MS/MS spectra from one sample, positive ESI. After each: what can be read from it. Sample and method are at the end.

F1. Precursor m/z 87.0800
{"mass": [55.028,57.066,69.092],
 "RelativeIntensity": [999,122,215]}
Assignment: Ion formula probably C5H11O+. This scan alone may not settle the call. Some main peaks are unassigned, so the spectrum may be mixed. Retention time: 13.6 min.

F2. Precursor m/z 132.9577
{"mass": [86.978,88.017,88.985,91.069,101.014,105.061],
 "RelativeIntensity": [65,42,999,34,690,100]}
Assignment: Reads as inorganic or metal-containing ion. This scan alone may not settle the call. Retention time: 13.6 min.

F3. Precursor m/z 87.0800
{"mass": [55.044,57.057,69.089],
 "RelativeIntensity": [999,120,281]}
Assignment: Ion formula probably C5H11O+. This scan alone may not settle the call. Some main peaks are unassigned, so the spectrum may be mixed. Retention time: 13.6 min.

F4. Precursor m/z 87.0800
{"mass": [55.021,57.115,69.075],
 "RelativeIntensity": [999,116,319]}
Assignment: Ion formula probably C5H11O+. This scan alone may not settle the call. Some main peaks are unassigned, so the spectrum may be mixed. Retention time: 13.6 min.

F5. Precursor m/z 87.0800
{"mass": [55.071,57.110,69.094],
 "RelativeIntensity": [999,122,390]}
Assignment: Ion formula probably C5H11O+. This scan alone may not settle the call. Some main peaks are unassigned, so the spectrum may be mixed. Retention time: 13.7 min.

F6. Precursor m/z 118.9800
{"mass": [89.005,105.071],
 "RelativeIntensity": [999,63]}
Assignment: Reads as inorganic or metal-containing ion. This scan alone may not settle the call. Retention time: 13.8 min.

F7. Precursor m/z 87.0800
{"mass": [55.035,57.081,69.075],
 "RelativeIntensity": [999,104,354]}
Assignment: The ion is C5H11O+. This scan alone may not settle the call. Some main peaks are unassigned, so the spectrum may be mixed. Retention time: 13.8 min.

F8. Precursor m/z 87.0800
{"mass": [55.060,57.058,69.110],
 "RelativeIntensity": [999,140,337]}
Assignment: The ion is C5H11O+. This scan alone may not settle the call. Some main peaks are unassigned, so the spectrum may be mixed. Retention time: 13.8 min.

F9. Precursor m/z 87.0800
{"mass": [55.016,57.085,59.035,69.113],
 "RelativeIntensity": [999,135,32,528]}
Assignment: Ion formula probably C5H11O+. This scan alone may not settle the call. Some main peaks are unassigned, so the spectrum may be mixed. Retention time: 13.8 min.

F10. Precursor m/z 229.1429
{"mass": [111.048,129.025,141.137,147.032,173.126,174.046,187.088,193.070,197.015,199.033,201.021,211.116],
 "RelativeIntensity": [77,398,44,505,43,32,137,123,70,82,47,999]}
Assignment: Ion formula probably C12H21O4+. This scan alone may not settle the call. Some main peaks are unassigned, so the spectrum may be mixed. Retention time: 13.8 min.

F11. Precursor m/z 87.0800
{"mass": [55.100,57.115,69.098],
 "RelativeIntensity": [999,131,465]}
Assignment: Ion formula probably C5H11O+. This scan alone may not settle the call. Some main peaks are unassigned, so the spectrum may be mixed. Retention time: 13.9 min.

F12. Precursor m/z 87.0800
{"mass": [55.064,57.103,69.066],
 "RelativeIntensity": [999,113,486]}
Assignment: Ion formula probably C5H11O+. This scan alone may not settle the call. Some main peaks are unassigned, so the spectrum may be mixed. Retention time: 13.9 min.

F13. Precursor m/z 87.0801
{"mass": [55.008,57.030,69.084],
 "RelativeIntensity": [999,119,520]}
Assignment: Ion formula probably C5H11O+. This scan alone may not settle the call. Some main peaks are unassigned, so the spectrum may be mixed. Retention time: 14.0 min.

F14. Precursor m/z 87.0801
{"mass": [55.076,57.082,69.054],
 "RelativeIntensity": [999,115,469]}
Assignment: Ion formula probably C5H11O+. This scan alone may not settle the call. Some main peaks are unassigned, so the spectrum may be mixed. Retention time: 14.0 min.

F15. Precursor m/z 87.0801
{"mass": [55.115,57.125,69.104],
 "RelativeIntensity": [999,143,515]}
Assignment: The ion is C5H11O+. This scan alone may not settle the call. Some main peaks are unassigned, so the spectrum may be mixed. Retention time: 14.0 min.

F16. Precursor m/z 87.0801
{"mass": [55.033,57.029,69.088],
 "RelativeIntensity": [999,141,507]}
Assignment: Ion formula probably C5H11O+. This scan alone may not settle the call. Some main peaks are unassigned, so the spectrum may be mixed. Retention time: 14.0 min.

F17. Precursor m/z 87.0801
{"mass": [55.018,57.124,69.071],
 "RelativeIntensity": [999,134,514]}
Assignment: Ion formula probably C5H11O+. This scan alone may not settle the call. Some main peaks are unassigned, so the spectrum may be mixed. Retention time: 14.1 min.

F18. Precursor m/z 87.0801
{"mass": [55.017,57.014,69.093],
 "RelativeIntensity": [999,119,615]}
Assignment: Ion formula probably C5H11O+. This scan alone may not settle the call. Some main peaks are unassigned, so the spectrum may be mixed. Retention time: 14.1 min.

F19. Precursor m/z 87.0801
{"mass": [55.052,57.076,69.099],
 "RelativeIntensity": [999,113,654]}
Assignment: The ion is C5H11O+. This scan alone may not settle the call. Some main peaks are unassigned, so the spectrum may be mixed. Retention time: 14.1 min.

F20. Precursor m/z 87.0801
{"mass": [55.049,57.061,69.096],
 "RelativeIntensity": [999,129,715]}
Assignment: The ion is C5H11O+. This scan alone may not settle the call. Some main peaks are unassigned, so the spectrum may be mixed. Retention time: 14.1 min.

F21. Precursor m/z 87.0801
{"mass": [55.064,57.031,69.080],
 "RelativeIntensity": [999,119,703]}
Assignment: The ion is C5H11O+. This scan alone may not settle the call. Some main peaks are unassigned, so the spectrum may be mixed. Retention time: 14.2 min.

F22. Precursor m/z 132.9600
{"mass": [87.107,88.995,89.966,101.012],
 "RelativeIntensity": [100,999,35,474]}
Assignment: Reads as inorganic or metal-containing ion. This scan alone may not settle the call. Retention time: 14.2 min.

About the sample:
Organism: Homo sapiens
Mass spectrometer: LTQ Orbitrap Velos (Thermo Scientific)
Sample: material: maternal plasma
Dataset: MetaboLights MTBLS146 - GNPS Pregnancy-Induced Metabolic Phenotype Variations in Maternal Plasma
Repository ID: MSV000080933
